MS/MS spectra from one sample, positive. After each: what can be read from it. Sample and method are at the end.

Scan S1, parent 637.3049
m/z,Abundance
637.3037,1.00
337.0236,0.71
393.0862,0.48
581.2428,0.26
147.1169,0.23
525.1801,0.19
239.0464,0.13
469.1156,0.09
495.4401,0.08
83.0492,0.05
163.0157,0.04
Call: Tentatively CC(C)(C)c1ccc(OP2(=O)OCC3(CO2)COP(=O)(Oc2ccc(C(C)(C)C)cc2C(C)(C)C)OC3)c(C(C)(C)C)c1 (C33H50O8P2, [M+H]+). RT 1000 s.
Peak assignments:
83.0492 C5H7O+
147.1169 C11H15+
163.0157 C5H8O4P+
239.0464 C11H12O4P+
337.0236 C11H15O8P2+
393.0862 C15H23O8P2+
525.1801 C25H35O8P2+
581.2428 C29H43O8P2+ (loss of C4H8)
637.3037 precursor
Structure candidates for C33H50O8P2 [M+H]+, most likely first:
CC(C)(C)c1ccc(OP2(=O)OCC3(CO2)COP(=O)(Oc2ccc(C(C)(C)C)cc2C(C)(C)C)OC3)c(C(C)(C)C)c1 64%
other 36%

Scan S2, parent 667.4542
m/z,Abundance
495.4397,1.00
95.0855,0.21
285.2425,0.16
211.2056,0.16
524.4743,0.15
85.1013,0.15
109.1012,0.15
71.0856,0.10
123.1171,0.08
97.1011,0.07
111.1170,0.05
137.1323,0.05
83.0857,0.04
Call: Likely formula C34H67O10P ([M+H]+, ion C34H68O10P+). Likely class: Glycerophospholipids. RT 1051 s.
Peak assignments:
71.0856 C5H11+
83.0857 C6H11+
85.1013 C6H13+
95.0855 C7H11+
97.1011 C7H13+
109.1012 C8H13+
111.1170 C8H15+
123.1171 C9H15+
137.1323 C10H17+
211.2056 C14H27O+
285.2425 C17H33O3+
495.4397 C31H59O4+

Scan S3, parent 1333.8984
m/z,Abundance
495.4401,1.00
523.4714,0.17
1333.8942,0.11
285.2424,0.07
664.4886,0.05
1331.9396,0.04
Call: Best ion formula, uncertain: C68H135O20P2+. RT 1050 s.
Peak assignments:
285.2424 C17H33O3+
495.4401 C31H59O4+
1333.8942 precursor

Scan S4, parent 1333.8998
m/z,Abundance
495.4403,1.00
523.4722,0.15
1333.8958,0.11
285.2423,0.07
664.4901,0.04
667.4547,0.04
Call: Best ion formula, uncertain: C68H135O20P2+. RT 1052 s.
Peak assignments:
285.2423 C17H33O3+
495.4403 C31H59O4+
1333.8958 precursor

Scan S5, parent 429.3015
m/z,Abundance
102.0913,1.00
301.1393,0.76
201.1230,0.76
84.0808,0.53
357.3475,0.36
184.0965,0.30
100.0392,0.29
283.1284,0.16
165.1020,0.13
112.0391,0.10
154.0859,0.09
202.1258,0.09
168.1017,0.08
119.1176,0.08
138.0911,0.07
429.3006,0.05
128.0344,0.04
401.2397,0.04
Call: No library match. No formula scored well. Fragments with one fitting formula: 165.1020 C9H13N2O+, 154.0859 C8H12NO2+, 138.0911 C8H12NO+, 119.1176 C5H15N2O+, 112.0391 C5H6NO2+, 102.0913 C5H12NO+, 100.0392 C4H6NO2+, 84.0808 C5H10N+. RT 815 s.

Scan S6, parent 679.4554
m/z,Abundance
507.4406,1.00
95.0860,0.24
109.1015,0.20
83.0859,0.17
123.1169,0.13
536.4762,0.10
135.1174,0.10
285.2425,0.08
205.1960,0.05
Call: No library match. No formula scored well. Fragments with one fitting formula: 123.1169 C9H15+, 109.1015 C8H13+, 95.0860 C7H11+, 83.0859 C6H11+. RT 1045 s.

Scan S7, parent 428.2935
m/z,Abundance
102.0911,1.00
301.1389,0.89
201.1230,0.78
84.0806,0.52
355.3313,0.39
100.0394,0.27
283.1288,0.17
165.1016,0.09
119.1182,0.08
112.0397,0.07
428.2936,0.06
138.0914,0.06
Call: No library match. No formula scored well. Fragments with one fitting formula: 138.0914 C8H12NO+, 119.1182 C5H15N2O+, 112.0397 C5H6NO2+, 102.0911 C5H12NO+, 100.0394 C4H6NO2+, 84.0806 C5H10N+. RT 774 s.

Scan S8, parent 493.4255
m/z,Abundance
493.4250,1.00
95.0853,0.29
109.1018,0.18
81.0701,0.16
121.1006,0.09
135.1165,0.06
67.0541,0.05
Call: Best ion formula, uncertain: C31H57O4+. Possibly formed in the source. RT 1037 s.
Peak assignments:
67.0541 C5H7+
81.0701 C6H9+
95.0853 C7H11+
109.1018 C8H13+
493.4250 precursor

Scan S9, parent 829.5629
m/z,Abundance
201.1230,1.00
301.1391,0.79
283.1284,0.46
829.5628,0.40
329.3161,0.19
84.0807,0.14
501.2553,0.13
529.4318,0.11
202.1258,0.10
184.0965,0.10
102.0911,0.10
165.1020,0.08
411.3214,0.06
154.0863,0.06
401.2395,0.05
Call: Likely formula C41H76N6O11 ([M+H]+, ion C41H77N6O11+). RT 748 s.
Peak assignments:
84.0807 C5H10N+
102.0911 C5H12NO+
154.0863 C8H12NO2+
165.1020 C9H13N2O+
184.0965 C9H14NO3+
201.1230 C9H17N2O3+
283.1284 C13H19N2O5+
301.1391 C13H21N2O6+
329.3161 C19H41N2O2+
411.3214 C23H43N2O4+
501.2553 C22H37N4O9+
529.4318 C28H57N4O5+
829.5628 precursor
Structure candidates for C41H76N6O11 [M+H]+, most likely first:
CCCCCCCCCCCCCC(=O)NCCCCCN(O)C(=O)CCC(=O)NCCCCCN(O)C(=O)CCC(=O)NCCCCCN(O)C(=O)CCC(=O)O (in silico) 14%
CC(C)CCCCCCCCCCC(=O)N(O)CCCCCNC(=O)CCC(=O)N(O)CCCCCNC(=O)CCC(=O)N(O)CCCCCNC(=O)CCC(=O)O (in silico) 3%
other 83%

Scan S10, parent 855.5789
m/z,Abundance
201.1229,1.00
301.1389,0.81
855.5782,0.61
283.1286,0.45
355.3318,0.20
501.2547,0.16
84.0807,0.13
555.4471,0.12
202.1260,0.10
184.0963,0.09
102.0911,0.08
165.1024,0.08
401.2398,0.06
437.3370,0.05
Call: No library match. No formula scored well. Fragments with one fitting formula: 165.1024 C9H13N2O+, 102.0911 C5H12NO+, 84.0807 C5H10N+. RT 764 s.

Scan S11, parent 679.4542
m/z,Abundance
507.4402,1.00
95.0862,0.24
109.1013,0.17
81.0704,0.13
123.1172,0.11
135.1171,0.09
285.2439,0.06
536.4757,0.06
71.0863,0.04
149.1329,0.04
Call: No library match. No formula scored well. Fragments with one fitting formula: 123.1172 C9H15+, 109.1013 C8H13+, 81.0704 C6H9+. RT 1046 s.

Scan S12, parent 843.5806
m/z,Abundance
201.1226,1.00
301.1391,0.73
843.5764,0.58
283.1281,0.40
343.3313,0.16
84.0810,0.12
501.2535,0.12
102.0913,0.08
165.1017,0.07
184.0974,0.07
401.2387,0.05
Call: Best ion formula, uncertain: C42H79N6O11+. RT 769 s.
Peak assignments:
84.0810 C5H10N+
102.0913 C5H12NO+
165.1017 C9H13N2O+
184.0974 C9H14NO3+
201.1226 C9H17N2O3+
283.1281 C13H19N2O5+
301.1391 C13H21N2O6+
343.3313 C20H43N2O2+
843.5764 precursor

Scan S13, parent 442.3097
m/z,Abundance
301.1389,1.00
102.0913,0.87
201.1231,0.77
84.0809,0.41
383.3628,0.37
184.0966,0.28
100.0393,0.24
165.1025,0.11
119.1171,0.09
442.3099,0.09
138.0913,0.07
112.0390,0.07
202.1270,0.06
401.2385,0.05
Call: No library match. No formula scored well. Fragments with one fitting formula: 165.1025 C9H13N2O+, 138.0913 C8H12NO+, 112.0390 C5H6NO2+, 102.0913 C5H12NO+, 100.0393 C4H6NO2+, 84.0809 C5H10N+. RT 830 s.

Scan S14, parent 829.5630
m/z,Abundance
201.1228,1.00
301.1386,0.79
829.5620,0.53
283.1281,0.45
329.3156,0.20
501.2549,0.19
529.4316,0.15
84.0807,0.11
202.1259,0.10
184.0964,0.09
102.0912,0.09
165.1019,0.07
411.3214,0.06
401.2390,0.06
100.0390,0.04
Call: Likely formula C41H76N6O11 ([M+H]+, ion C41H77N6O11+). RT 747 s.
Peak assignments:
84.0807 C5H10N+
100.0390 C4H6NO2+
102.0912 C5H12NO+
165.1019 C9H13N2O+
184.0964 C9H14NO3+
201.1228 C9H17N2O3+
283.1281 C13H19N2O5+
301.1386 C13H21N2O6+
329.3156 C19H41N2O2+
411.3214 C23H43N2O4+
501.2549 C22H37N4O9+
529.4316 C28H57N4O5+
829.5620 precursor
Structure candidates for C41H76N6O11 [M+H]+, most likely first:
CCCCCCCCCCCCCC(=O)NCCCCCN(O)C(=O)CCC(=O)NCCCCCN(O)C(=O)CCC(=O)NCCCCCN(O)C(=O)CCC(=O)O (in silico) 14%
CC(C)CCCCCCCCCCC(=O)N(O)CCCCCNC(=O)CCC(=O)N(O)CCCCCNC(=O)CCC(=O)N(O)CCCCCNC(=O)CCC(=O)O (in silico) 3%
other 83%

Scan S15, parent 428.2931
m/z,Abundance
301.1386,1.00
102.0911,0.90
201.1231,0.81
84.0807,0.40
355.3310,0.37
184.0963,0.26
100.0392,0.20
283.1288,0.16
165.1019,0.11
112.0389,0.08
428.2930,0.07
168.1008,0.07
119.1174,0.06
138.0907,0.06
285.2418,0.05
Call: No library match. No formula scored well. Fragments with one fitting formula: 165.1019 C9H13N2O+, 119.1174 C5H15N2O+, 112.0389 C5H6NO2+, 102.0911 C5H12NO+, 100.0392 C4H6NO2+, 84.0807 C5H10N+. RT 762 s.

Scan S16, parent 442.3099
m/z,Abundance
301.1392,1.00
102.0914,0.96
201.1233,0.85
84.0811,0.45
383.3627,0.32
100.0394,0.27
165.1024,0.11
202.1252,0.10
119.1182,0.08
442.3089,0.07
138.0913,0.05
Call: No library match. No formula scored well. Fragments with one fitting formula: 165.1024 C9H13N2O+, 138.0913 C8H12NO+, 119.1182 C5H15N2O+, 102.0914 C5H12NO+, 100.0394 C4H6NO2+, 84.0811 C5H10N+. RT 829 s.

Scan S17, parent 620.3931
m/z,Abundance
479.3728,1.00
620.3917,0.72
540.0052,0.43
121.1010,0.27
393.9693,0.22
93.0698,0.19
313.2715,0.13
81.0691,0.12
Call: Best ion formula, uncertain: C31H59NO9P+. Likely class: Glycerophospholipids. This scan alone may not settle the call. RT 896 s.
Peak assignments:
81.0691 C6H9+
93.0698 C7H9+
479.3728 C29H51O5+
620.3917 precursor

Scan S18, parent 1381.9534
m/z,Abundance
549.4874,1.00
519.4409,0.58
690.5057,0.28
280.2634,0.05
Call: Best ion formula, uncertain: C77H139O16P2+. Much of the strong signal is not assigned to this ion. RT 1043 s.

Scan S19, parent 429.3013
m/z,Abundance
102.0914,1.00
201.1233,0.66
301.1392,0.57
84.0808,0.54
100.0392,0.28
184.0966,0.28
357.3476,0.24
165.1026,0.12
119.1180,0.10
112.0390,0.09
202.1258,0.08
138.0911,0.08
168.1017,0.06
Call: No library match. No formula scored well. Fragments with one fitting formula: 165.1026 C9H13N2O+, 138.0911 C8H12NO+, 119.1180 C5H15N2O+, 112.0390 C5H6NO2+, 102.0914 C5H12NO+, 100.0392 C4H6NO2+, 84.0808 C5H10N+. RT 808 s.

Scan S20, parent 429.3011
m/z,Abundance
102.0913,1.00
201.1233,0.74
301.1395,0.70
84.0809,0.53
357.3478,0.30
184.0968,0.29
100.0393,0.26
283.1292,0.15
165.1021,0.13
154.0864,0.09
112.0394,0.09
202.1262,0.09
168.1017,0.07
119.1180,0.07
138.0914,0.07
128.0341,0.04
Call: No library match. No formula scored well. Fragments with one fitting formula: 165.1021 C9H13N2O+, 154.0864 C8H12NO2+, 138.0914 C8H12NO+, 119.1180 C5H15N2O+, 112.0394 C5H6NO2+, 102.0913 C5H12NO+, 100.0393 C4H6NO2+, 84.0809 C5H10N+. RT 817 s.

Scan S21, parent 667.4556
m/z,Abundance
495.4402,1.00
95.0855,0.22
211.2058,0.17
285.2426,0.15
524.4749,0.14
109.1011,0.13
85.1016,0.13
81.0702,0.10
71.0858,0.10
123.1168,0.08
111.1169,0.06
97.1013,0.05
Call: Likely formula C34H67O10P ([M+H]+, ion C34H68O10P+). Likely class: Glycerophospholipids. RT 1052 s.
Peak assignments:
71.0858 C5H11+
81.0702 C6H9+
85.1016 C6H13+
95.0855 C7H11+
97.1013 C7H13+
109.1011 C8H13+
111.1169 C8H15+
123.1168 C9H15+
211.2058 C14H27O+
285.2426 C17H33O3+
495.4402 C31H59O4+

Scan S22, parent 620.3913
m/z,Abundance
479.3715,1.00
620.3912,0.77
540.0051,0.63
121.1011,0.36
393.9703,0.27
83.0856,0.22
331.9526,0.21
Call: Best ion formula, uncertain: C31H59NO9P+. Likely class: Glycerophospholipids. This scan alone may not settle the call. RT 901 s.
Peak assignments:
83.0856 C6H11+
479.3715 C29H51O5+
620.3912 precursor

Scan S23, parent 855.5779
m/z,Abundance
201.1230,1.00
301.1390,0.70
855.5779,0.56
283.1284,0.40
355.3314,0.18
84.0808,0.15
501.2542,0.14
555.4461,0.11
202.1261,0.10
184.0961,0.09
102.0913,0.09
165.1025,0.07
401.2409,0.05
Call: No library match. No formula scored well. Fragments with one fitting formula: 165.1025 C9H13N2O+, 102.0913 C5H12NO+, 84.0808 C5H10N+. RT 762 s.

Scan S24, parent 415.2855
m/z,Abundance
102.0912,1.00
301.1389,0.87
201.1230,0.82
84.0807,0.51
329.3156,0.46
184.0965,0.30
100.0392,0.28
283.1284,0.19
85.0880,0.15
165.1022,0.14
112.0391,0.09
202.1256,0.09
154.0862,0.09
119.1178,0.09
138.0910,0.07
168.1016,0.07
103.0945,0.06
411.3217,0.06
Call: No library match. No formula scored well. Fragments with one fitting formula: 165.1022 C9H13N2O+, 154.0862 C8H12NO2+, 138.0910 C8H12NO+, 119.1178 C5H15N2O+, 112.0391 C5H6NO2+, 102.0912 C5H12NO+, 100.0392 C4H6NO2+, 84.0807 C5H10N+. RT 746 s.

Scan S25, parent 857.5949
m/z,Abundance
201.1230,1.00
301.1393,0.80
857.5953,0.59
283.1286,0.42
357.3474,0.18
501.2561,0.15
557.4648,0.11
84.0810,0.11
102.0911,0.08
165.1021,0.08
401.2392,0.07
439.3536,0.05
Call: Likely formula C43H80N6O11 ([M+H]+, ion C43H81N6O11+). RT 814 s.
Peak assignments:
84.0810 C5H10N+
102.0911 C5H12NO+
165.1021 C9H13N2O+
201.1230 C9H17N2O3+
283.1286 C13H19N2O5+
301.1393 C13H21N2O6+
357.3474 C21H45N2O2+
501.2561 C22H37N4O9+
857.5953 precursor
Structure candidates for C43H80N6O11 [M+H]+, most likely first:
CCCCCCCCCCCCCCCC(=O)NCCCCCN(O)C(=O)CCC(=O)NCCCCCN(O)C(=O)CCC(=O)NCCCCCN(O)C(=O)CCC(=O)O (in silico) 17%
other 83%

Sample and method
Organism: Pseudoalteromonas
Instrument: impact II
Medium: broth
Extract: Lyophilized
Strain: Cnat-2-18
Title: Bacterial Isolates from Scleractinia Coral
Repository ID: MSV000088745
